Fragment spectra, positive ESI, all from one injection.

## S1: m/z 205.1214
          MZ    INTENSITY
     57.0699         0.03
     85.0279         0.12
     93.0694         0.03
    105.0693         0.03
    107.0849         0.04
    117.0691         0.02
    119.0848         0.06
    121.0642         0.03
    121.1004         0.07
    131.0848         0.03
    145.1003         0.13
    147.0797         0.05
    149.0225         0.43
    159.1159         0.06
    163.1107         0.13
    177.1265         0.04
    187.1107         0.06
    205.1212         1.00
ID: Composition C13H17O2+; not identified further. Estimated probability 0.99. RT = 7.3 min.
Peaks: m/z 57.0699 C4H9+; m/z 85.0279 C4H5O2+; m/z 93.0694 C7H9+; m/z 105.0693 C8H9+; m/z 107.0849 C8H11+ (loss of C5H6O2); m/z 117.0691 C9H9+ (loss of C4H8O2); m/z 119.0848 C9H11+ (loss of C4H6O2); m/z 121.0642 C8H9O+ (loss of C5H8O); m/z 121.1004 C9H13+ (loss of C4H4O2); m/z 131.0848 C10H11+ (loss of C3H6O2); m/z 145.1003 C11H13+ (loss of C2H4O2); m/z 147.0797 C10H11O+ (loss of C3H6O); m/z 159.1159 C12H15+ (loss of CH2O2); m/z 163.1107 C11H15O+ (loss of C2H2O); m/z 177.1265 C12H17O+ (loss of CO); m/z 187.1107 C13H15O+ (loss of H2O); m/z 205.1212 precursor

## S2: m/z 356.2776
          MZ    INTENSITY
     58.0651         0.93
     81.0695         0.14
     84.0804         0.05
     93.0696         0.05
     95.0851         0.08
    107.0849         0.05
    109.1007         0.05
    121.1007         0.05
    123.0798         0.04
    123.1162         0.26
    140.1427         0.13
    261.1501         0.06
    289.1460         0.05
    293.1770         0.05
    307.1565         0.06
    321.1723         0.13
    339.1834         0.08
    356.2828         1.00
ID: Tentative formulas, best first: C20H38NO4+, score 0.62. If C20H38NO4+: assigned ions: 123.1162 C9H15+, 123.0798 C8H11O+, 121.1007 C9H13+, 109.1007 C8H13+, 107.0849 C8H11+, 95.0851 C7H11+, 93.0696 C7H9+, 81.0695 C6H9+. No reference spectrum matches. RT = 7.4 min

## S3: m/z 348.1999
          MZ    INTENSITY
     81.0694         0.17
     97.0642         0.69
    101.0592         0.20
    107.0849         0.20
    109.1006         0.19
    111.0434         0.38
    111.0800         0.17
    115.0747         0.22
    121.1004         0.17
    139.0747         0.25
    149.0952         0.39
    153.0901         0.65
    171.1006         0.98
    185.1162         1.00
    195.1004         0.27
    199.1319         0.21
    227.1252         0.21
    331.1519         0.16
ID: Tentative composition C17H32NO4S+. The selected precursor is its M+2 isotope peak. Estimated probability 0.73. RT = 7.4 min

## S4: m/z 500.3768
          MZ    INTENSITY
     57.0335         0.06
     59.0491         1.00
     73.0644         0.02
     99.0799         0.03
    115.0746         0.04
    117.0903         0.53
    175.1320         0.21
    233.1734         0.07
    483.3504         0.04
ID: Likely PPG (8), CC(O)COC(C)COC(C)COC(C)COC(C)COC(C)COC(C)COC(C)CO (C24H50O9, [M+NH4]+). Estimated probability 0.72. RT = 7.4 min.
Peaks: m/z 57.0335 C3H5O+; m/z 59.0491 C3H7O+; m/z 117.0903 C6H13O2+; m/z 175.1320 C9H19O3+; m/z 233.1734 C12H25O4+
Chance of each structure for C24H50O9 [M+NH4]+: PPG (8), CC(O)COC(C)COC(C)COC(C)COC(C)COC(C)COC(C)COC(C)CO: 0.72; CC(O)COC(C)COC(C)COC(C)COCC(C)OCC(C)OCC(C)OCC(C)O: 0.06; something else: 0.22

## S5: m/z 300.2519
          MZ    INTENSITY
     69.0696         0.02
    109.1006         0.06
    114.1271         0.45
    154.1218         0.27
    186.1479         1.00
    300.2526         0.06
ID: Tentative composition C17H34NO3+. Estimated probability 0.86. RT = 7.4 min.
Peaks: m/z 109.1006 C8H13+; m/z 114.1271 C7H16N+; m/z 154.1218 C9H16NO+; m/z 186.1479 C10H20NO2+; m/z 300.2526 precursor

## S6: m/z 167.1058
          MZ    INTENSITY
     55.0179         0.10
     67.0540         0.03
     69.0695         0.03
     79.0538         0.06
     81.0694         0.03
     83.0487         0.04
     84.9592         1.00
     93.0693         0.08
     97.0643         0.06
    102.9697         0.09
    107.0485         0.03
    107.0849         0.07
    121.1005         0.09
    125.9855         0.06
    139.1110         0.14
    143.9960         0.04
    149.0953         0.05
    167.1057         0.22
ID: Composition C10H15O2+; not identified further. Some main peaks are unassigned, so the spectrum may be mixed. RT = 7.5 min

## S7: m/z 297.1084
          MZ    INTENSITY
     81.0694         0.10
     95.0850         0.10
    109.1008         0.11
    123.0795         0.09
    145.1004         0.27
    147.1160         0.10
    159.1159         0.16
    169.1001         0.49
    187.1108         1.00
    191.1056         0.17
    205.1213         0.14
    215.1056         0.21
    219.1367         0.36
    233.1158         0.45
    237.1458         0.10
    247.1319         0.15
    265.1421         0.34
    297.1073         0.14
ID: Composition C13H22KO5+; not identified further. Another ion of the same compound would help confirm this. RT = 7.5 min

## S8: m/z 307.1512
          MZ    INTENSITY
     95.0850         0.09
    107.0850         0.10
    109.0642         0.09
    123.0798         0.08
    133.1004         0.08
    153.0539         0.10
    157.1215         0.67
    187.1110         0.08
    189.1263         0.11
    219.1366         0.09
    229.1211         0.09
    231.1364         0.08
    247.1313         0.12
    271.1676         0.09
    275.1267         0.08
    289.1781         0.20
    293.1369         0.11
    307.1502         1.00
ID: Neutral losses: C2H4O2 to 247.1313. By mass alone: 157.1215 C9H17O2+, 153.0539 C8H9O3+, 133.1004 C10H13+, 123.0798 C8H11O+, 109.0642 C7H9O+, 107.0850 C8H11+, 95.0850 C7H11+. No formula scored well. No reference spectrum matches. RT = 7.6 min

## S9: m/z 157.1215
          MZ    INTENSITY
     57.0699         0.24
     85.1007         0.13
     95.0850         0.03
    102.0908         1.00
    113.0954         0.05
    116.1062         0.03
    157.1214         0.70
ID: Tentative composition C9H17O2+. RT = 7.6 min

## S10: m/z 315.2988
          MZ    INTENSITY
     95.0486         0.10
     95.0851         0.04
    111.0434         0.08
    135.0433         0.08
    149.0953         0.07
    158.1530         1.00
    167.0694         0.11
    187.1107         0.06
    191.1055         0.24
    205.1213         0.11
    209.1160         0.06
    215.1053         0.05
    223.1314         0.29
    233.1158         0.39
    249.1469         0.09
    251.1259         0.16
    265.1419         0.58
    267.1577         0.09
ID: Composition C18H39N2O2+; not identified further. Some main peaks are unassigned, so the spectrum may be mixed. RT = 7.6 min

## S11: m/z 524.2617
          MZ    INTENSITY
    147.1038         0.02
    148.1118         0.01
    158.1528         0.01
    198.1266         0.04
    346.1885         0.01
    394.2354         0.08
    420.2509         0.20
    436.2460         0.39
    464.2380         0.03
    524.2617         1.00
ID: Tentative composition C30H38NO7+. Estimated probability 0.69. RT = 7.6 min.
Peaks: m/z 198.1266 C14H16N+; m/z 394.2354 C25H32NO3+; m/z 420.2509 C27H34NO3+; m/z 436.2460 C27H34NO4+ (loss of C3H4O3); m/z 524.2617 precursor

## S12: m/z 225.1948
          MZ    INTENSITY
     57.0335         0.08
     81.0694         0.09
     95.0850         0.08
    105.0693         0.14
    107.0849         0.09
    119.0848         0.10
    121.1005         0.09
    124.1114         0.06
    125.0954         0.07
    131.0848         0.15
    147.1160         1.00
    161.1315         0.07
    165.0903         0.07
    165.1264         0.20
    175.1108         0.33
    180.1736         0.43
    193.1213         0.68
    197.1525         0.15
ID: Composition C13H25N2O+; not identified further. This scan alone may not settle the call. Estimated probability 0.97. RT = 7.6 min.
Peaks: m/z 57.0335 C3H5O+; m/z 81.0694 C6H9+; m/z 95.0850 C7H11+; m/z 105.0693 C8H9+; m/z 107.0849 C8H11+; m/z 119.0848 C9H11+; m/z 121.1005 C9H13+; m/z 124.1114 C8H14N+; m/z 125.0954 C8H13O+; m/z 147.1160 C11H15+ (loss of C2H10N2O); m/z 161.1315 C12H17+ (loss of CH8N2O); m/z 165.1264 C11H17O+ (loss of C2H8N2); m/z 180.1736 C12H22N+ (loss of CH3NO)

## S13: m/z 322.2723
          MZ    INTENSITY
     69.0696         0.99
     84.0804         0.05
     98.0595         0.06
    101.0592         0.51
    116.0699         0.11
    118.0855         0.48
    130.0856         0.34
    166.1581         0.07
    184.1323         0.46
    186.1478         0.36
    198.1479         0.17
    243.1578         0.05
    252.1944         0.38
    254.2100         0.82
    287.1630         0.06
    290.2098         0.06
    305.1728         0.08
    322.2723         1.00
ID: C20H36NO2+; most likely C20H35NO2 as [M+H]+. No structure assigned. Estimated probability 0.87. RT = 7.7 min.
Peaks: m/z 69.0696 C5H9+; m/z 84.0804 C5H10N+; m/z 98.0595 C5H8NO+; m/z 101.0592 C5H9O2+; m/z 116.0699 C5H10NO2+; m/z 118.0855 C5H12NO2+; m/z 130.0856 C6H12NO2+; m/z 166.1581 C11H20N+; m/z 184.1323 C10H18NO2+; m/z 186.1478 C10H20NO2+; m/z 198.1479 C11H20NO2+; m/z 252.1944 C15H26NO2+ (loss of C5H10); m/z 254.2100 C15H28NO2+ (loss of C5H8); m/z 322.2723 precursor

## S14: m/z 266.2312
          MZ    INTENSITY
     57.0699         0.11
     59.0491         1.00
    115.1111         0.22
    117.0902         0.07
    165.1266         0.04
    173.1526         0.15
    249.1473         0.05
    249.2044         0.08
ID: [M+NH4]+ of C13H28O4; a weak lead is Tri(propylene glycol) butyl ether, CCCCOCC(C)OCC(C)OCC(C)O or something close to it. Estimated probability 0.56. RT = 7.7 min.
Peaks: m/z 57.0699 C4H9+; m/z 59.0491 C3H7O+; m/z 115.1111 C7H15O+; m/z 117.0902 C6H13O2+; m/z 173.1526 C10H21O2+ (loss of C3H11NO2); m/z 249.2044 C13H29O4+ (loss of NH3)
Chance of each structure for C13H28O4 [M+NH4]+: Tri(propylene glycol) butyl ether, CCCCOCC(C)OCC(C)OCC(C)O: 0.37; 3-[3-(3-butoxypropoxy)propoxy]propan-1-ol, CCCCOCCCOCCCOCCCO: 0.14; something else: 0.49

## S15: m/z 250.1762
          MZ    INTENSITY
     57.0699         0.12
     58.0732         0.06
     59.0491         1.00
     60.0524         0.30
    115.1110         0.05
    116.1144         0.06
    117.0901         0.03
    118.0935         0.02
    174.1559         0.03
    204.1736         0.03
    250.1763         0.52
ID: [M+Na]+ of C13H25NO2; a weak lead is 13-aminotridec-8-enoic acid, NCCCCC=CCCCCCCC(=O)O or something close to it. Class: Fatty Acyls. Another ion of the same compound would help confirm this. Estimated probability 0.62. RT = 7.7 min.
Peaks: m/z 57.0699 C4H9+; m/z 59.0491 C3H7O+; m/z 115.1110 C7H15O+; m/z 250.1763 precursor

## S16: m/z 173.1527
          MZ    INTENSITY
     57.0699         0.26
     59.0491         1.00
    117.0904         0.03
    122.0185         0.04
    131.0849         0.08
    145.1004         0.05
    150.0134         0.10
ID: C10H21O2+; most likely C10H20O2 as [M+H]+. No structure assigned. Estimated probability 0.77. RT = 7.7 min.
Peaks: m/z 57.0699 C4H9+; m/z 59.0491 C3H7O+
Chance of each structure for C10H20O2 [M+H]+: Heptanal propyleneglycol acetal, CCCCCCC1OCC(C)O1: 0.18; 2,4-dimethyl-2-pentyl-1,3-dioxolane, CCCCCC1(C)OCC(C)O1: 0.05; something else: 0.77

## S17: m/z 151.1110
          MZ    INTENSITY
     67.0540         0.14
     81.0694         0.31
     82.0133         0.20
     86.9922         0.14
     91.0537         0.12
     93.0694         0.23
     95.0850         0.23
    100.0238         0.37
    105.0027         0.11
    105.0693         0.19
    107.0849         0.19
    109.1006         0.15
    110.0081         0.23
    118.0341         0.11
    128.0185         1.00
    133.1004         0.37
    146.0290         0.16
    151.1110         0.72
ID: Composition C10H15O+; not identified further. RT = 7.8 min

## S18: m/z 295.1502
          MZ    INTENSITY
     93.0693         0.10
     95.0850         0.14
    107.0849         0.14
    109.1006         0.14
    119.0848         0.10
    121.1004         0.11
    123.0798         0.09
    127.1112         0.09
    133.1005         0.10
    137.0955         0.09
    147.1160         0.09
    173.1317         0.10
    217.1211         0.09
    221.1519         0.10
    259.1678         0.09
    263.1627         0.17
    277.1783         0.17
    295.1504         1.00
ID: C14H24NaO5+; most likely C14H24O5 as [M+Na]+. No structure assigned. Another ion of the same compound would help confirm this. Estimated probability 0.82. RT = 7.8 min.
Peaks: m/z 93.0693 C7H9+; m/z 95.0850 C7H11+; m/z 107.0849 C8H11+; m/z 109.1006 C8H13+; m/z 119.0848 C9H11+; m/z 121.1004 C9H13+; m/z 123.0798 C8H11O+; m/z 127.1112 C8H15O+; m/z 133.1005 C10H13+; m/z 137.0955 C9H13O+; m/z 147.1160 C11H15+; m/z 173.1317 C13H17+; m/z 217.1211 C14H17O2+ (loss of H7NaO3); m/z 221.1519 C14H21O2+ (loss of H3NaO3); m/z 295.1504 precursor

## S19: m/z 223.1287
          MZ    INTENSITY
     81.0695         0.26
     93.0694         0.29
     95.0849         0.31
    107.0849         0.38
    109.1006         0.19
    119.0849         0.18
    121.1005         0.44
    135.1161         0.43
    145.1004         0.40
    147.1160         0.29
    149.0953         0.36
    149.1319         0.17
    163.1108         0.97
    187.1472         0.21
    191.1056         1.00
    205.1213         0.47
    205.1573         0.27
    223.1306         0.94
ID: Tentative composition C11H20NaO3+. This scan alone may not settle the call. Estimated probability 0.67. RT = 7.8 min.
Peaks: m/z 81.0695 C6H9+; m/z 93.0694 C7H9+; m/z 95.0849 C7H11+; m/z 107.0849 C8H11+; m/z 109.1006 C8H13+; m/z 119.0849 C9H11+; m/z 121.1005 C9H13+; m/z 135.1161 C10H15+ (loss of CH5NaO3); m/z 145.1004 C11H13+ (loss of H7NaO3); m/z 147.1160 C11H15+ (loss of H5NaO3); m/z 149.0953 C10H13O+ (loss of CH7NaO2); m/z 149.1319 C11H17+ (loss of H3NaO3); m/z 163.1108 C11H15O+ (loss of H5NaO2); m/z 223.1306 precursor

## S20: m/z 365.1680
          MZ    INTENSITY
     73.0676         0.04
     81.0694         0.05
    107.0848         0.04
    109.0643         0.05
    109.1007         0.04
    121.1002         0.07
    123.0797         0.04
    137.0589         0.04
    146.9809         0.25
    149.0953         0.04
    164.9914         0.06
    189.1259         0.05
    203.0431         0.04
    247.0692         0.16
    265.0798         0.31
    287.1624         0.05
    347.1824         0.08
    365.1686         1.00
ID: C14H31NaO7P+; most likely C14H31O7P as [M+Na]+. No structure assigned. Estimated probability 0.74. RT = 7.8 min.
Peaks: m/z 81.0694 C6H9+; m/z 107.0848 C8H11+; m/z 109.0643 C7H9O+; m/z 109.1007 C8H13+; m/z 121.1002 C9H13+; m/z 123.0797 C8H11O+; m/z 137.0589 C8H9O2+; m/z 146.9809 C2H5NaO4P+; m/z 149.0953 C10H13O+; m/z 164.9914 C2H7NaO5P+; m/z 189.1259 C13H17O+; m/z 203.0431 C6H13NaO4P+; m/z 247.0692 C8H17NaO5P+; m/z 265.0798 C8H19NaO6P+; m/z 365.1686 precursor
Chance of each structure for C14H31O7P [M+Na]+: bis(2-butoxyethyl) 2-hydroxyethyl phosphate, CCCCOCCOP(=O)(OCCO)OCCOCCCC: 0.45; something else: 0.55

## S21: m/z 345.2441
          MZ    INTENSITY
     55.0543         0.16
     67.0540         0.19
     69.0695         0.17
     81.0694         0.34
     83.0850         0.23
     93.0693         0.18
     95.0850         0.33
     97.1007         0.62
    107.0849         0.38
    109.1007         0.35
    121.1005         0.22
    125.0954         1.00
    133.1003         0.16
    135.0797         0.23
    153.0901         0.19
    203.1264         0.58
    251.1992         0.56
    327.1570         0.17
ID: By mass alone: 135.0797 C9H11O+, 133.1003 C10H13+, 125.0954 C8H13O+, 121.1005 C9H13+, 109.1007 C8H13+, 107.0849 C8H11+, 97.1007 C7H13+, 95.0850 C7H11+, 93.0693 C7H9+, 83.0850 C6H11+, 81.0694 C6H9+, 69.0695 C5H9+, 67.0540 C5H7+, 55.0543 C4H7+. No formula scored well. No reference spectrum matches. RT = 7.8 min

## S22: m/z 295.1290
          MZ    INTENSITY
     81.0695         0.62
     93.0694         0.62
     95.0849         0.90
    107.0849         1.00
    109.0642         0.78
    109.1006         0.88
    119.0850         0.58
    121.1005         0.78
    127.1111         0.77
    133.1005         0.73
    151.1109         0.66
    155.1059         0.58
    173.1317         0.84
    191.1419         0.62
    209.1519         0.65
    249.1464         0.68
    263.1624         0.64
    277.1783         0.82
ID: C14H24KO4+; most likely C14H24O4 as [M+K]+. No structure assigned. Another ion of the same compound would help confirm this. Estimated probability 0.80. RT = 7.8 min.
Peaks: m/z 81.0695 C6H9+; m/z 93.0694 C7H9+; m/z 95.0849 C7H11+; m/z 107.0849 C8H11+; m/z 109.0642 C7H9O+; m/z 109.1006 C8H13+; m/z 119.0850 C9H11+; m/z 121.1005 C9H13+; m/z 127.1111 C8H15O+; m/z 133.1005 C10H13+; m/z 151.1109 C10H15O+; m/z 155.1059 C9H15O2+; m/z 173.1317 C13H17+; m/z 191.1419 C13H19O+; m/z 209.1519 C13H21O2+ (loss of CH3KO2)

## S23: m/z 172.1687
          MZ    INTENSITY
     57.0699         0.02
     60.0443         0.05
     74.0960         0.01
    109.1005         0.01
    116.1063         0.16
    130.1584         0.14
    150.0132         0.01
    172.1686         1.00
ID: Likely N,N-Dibutylacetamide, CCCCN(CCCC)C(C)=O (C10H21NO, [M+H]+). Estimated probability 0.71. RT = 7.9 min.
Peaks: m/z 57.0699 C4H9+; m/z 60.0443 C2H6NO+; m/z 74.0960 C4H12N+ (loss of C6H10O); m/z 109.1005 C8H13+ (loss of C2H9NO); m/z 116.1063 C6H14NO+ (loss of C4H8); m/z 130.1584 C8H20N+ (loss of C2H2O); m/z 172.1686 precursor
Chance of each structure for C10H21NO [M+H]+: N,N-Dibutylacetamide, CCCCN(CCCC)C(C)=O: 0.71; something else: 0.29

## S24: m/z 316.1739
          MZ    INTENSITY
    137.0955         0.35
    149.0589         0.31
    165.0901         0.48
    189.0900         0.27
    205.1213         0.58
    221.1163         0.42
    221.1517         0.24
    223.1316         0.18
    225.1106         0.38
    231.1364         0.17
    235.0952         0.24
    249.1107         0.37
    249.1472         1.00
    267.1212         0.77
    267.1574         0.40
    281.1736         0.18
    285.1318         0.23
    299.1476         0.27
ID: Composition C15H26NO6+; not identified further. Estimated probability 1.00. RT = 7.9 min.
Peaks: m/z 137.0955 C9H13O+; m/z 149.0589 C9H9O2+; m/z 165.0901 C10H13O2+; m/z 189.0900 C12H13O2+; m/z 205.1213 C13H17O2+; m/z 221.1163 C13H17O3+ (loss of C2H9NO3); m/z 221.1517 C14H21O2+ (loss of CH5NO4); m/z 223.1316 C13H19O3+ (loss of C2H7NO3); m/z 225.1106 C12H17O4+ (loss of C3H9NO2); m/z 235.0952 C13H15O4+ (loss of C2H11NO2); m/z 249.1107 C14H17O4+ (loss of CH9NO2); m/z 267.1212 C14H19O5+ (loss of CH7NO); m/z 285.1318 C14H21O6+ (loss of CH5N); m/z 299.1476 C15H23O6+ (loss of NH3)

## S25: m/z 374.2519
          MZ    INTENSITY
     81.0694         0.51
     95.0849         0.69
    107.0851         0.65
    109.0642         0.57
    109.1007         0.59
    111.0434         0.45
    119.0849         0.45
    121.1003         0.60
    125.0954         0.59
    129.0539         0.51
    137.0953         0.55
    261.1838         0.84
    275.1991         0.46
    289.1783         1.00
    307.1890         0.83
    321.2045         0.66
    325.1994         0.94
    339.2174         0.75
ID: Tentative composition C19H36NO6+. Estimated probability 0.78. RT = 7.9 min.
Peaks: m/z 81.0694 C6H9+; m/z 95.0849 C7H11+; m/z 107.0851 C8H11+; m/z 109.0642 C7H9O+; m/z 109.1007 C8H13+; m/z 111.0434 C6H7O2+; m/z 119.0849 C9H11+; m/z 121.1003 C9H13+; m/z 125.0954 C8H13O+; m/z 129.0539 C6H9O3+; m/z 137.0953 C9H13O+; m/z 261.1838 C17H25O2+; m/z 275.1991 C18H27O2+ (loss of CH9NO4); m/z 289.1783 C18H25O3+ (loss of CH11NO3); m/z 307.1890 C18H27O4+ (loss of CH9NO2); m/z 321.2045 C19H29O4+ (loss of 2 H2O + NH3); m/z 325.1994 C18H29O5+ (loss of CH7NO)

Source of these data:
Source given for the study: environmental samples
Study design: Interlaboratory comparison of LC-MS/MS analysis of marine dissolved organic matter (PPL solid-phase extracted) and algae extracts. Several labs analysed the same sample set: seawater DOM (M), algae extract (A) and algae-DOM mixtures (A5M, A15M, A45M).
Sample: material: algae extract 45% in marine DOM; method: laboratory 30; extract: PPL solid-phase extraction
Dataset: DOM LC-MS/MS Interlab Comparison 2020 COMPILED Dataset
